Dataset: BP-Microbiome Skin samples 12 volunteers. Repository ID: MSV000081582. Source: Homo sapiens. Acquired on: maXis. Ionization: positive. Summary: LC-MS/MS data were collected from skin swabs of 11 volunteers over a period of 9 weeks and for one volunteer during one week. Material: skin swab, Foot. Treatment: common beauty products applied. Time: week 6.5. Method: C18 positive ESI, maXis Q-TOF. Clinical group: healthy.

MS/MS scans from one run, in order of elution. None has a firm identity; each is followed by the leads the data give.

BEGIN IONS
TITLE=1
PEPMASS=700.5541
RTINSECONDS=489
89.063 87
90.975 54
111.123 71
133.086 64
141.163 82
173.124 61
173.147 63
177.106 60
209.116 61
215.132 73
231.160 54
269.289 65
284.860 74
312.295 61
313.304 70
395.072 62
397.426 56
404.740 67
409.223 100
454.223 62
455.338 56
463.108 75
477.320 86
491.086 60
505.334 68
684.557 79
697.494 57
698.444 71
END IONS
Best ion formula, uncertain: C36H78NO11+. This scan alone may not settle the call. Some main peaks are unassigned, so the spectrum may be mixed.

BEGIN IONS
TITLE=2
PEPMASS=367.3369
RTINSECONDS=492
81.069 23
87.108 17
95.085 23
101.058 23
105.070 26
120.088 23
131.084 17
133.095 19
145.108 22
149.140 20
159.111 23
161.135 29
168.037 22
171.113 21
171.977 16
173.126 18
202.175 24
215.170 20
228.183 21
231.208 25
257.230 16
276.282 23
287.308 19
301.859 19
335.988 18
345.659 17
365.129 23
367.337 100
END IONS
Best ion formula, uncertain: C27H43+. This scan alone may not settle the call. Some main peaks are unassigned, so the spectrum may be mixed.

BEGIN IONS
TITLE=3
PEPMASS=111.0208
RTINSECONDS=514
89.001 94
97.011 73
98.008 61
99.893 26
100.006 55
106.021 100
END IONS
Best ion formula, uncertain: C2H8O3P+. This scan alone may not settle the call. Some main peaks are unassigned, so the spectrum may be mixed.

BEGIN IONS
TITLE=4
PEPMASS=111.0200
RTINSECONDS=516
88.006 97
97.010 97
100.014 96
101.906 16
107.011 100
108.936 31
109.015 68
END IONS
Best ion formula, uncertain: C2H8O3P+. This scan alone may not settle the call. Some main peaks are unassigned, so the spectrum may be mixed.

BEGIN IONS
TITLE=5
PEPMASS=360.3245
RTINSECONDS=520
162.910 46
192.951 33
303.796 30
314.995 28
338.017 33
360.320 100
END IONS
Composition C22H43NNaO+; not identified further. This ion alone may not settle the call. Some main peaks are unassigned, so the spectrum may be mixed.

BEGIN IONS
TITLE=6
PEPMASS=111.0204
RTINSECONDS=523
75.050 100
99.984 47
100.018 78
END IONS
Best ion formula, uncertain: C2H8O3P+. This scan alone may not settle the call.

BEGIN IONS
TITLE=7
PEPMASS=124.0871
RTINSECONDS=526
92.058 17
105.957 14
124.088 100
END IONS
Best ion formula, uncertain: C6H10N3+.

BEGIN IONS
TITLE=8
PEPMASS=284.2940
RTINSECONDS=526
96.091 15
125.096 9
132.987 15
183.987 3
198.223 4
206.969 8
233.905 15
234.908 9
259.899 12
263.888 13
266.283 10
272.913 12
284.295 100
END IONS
Composition C18H38NO+; not identified further. This scan alone may not settle the call.
